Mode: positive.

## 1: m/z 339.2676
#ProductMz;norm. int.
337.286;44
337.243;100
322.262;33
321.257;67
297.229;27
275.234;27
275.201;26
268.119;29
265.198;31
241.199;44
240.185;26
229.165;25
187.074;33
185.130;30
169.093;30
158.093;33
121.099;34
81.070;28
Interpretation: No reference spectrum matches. No confident formula. Low-mass fragments fit 81.070 C6H9+. It comes off at 411 s.

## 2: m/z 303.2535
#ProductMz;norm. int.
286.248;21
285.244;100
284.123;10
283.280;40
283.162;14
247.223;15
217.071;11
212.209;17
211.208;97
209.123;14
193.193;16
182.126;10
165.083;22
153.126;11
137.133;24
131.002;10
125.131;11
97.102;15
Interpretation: Composition C17H35O4+; not identified further. It comes off at 412 s.

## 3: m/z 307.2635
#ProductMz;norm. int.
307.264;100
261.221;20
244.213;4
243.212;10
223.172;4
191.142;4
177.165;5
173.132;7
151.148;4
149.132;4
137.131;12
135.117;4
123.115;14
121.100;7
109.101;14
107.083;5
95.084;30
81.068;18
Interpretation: Composition C20H35O2+; not identified further. This scan alone may not settle the call. It comes off at 413 s.

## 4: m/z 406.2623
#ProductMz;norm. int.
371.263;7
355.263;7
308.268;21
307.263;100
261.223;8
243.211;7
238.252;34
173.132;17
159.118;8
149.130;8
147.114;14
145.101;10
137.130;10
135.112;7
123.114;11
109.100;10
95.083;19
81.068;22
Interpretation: Ion formula probably C20H40NO5S+. This scan alone may not settle the call. (p = 0.66). It comes off at 413 s.
Peak formulas, by exact mass: 307.263 C20H35O2+; 261.223 C15H33OS+; 238.252 C16H32N+; 173.132 C13H17+; 145.101 C11H13+; 109.100 C8H13+

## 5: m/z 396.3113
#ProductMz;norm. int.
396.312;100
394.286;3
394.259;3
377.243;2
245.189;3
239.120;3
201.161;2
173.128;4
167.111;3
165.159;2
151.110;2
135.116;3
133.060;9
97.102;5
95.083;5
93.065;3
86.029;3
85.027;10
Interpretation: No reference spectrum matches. No confident formula. Low-mass fragments fit 135.116 C10H15+. It comes off at 413 s.

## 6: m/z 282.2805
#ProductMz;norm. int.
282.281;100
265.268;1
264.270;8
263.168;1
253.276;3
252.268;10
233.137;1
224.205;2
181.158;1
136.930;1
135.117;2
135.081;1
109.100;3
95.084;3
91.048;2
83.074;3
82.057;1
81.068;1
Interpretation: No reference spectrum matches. No confident formula. Neutral losses: CH2O to 252.268. It comes off at 415 s.

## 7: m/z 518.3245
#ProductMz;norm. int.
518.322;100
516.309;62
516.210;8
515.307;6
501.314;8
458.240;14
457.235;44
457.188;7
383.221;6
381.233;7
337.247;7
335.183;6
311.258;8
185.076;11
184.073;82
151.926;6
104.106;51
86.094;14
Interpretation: A weak lead: LPC 18:3, C26H48NO7P, [M+H]+. It comes off at 417 s.

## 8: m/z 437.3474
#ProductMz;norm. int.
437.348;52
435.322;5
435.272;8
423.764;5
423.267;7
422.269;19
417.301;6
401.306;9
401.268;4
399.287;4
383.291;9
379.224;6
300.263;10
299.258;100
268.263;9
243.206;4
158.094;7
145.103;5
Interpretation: Likely the lipid FA 18:2 amide of arginine (C24H44N4O3, [M+H]+). This scan alone may not settle the call. (p = 0.81). It comes off at 422 s.
Peak formulas, by exact mass: 437.348 C24H45N4O3+ (precursor); 299.258 C18H35O3+; 268.263 C17H34NO+

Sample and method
Organism: Mus musculus
Instrument: maXis
Preparation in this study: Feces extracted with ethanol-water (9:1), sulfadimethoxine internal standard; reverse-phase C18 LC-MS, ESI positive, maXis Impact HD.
Extract: ethanol-water (9:1)
Health: NASH, obesity, CD8KO
Material: feces
Treatment: high-fat diet
Time: 6 months
Strain: C57Bl/6
Method: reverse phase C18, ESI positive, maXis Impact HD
Genotype: Cd8a knockout
Antibiotics: none
Project: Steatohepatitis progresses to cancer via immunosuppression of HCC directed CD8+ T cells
